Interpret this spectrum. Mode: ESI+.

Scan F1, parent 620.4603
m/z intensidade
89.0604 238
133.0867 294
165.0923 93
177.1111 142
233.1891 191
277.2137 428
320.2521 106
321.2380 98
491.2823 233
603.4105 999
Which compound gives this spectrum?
Fragments with one fitting formula: 133.0867 C6H13O3+, 89.0604 C4H9O2+. Often a marker: 133.0867 (polyethylene glycol unit), 89.0604 (polyethylene glycol unit); isomers are possible. Retention time: 7.1 min.

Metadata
Source given for the study: unidentified soil organisms
Instrument: TripleTOF 5600
Sample: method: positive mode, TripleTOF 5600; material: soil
Study: Nitrogen deposition soil samples
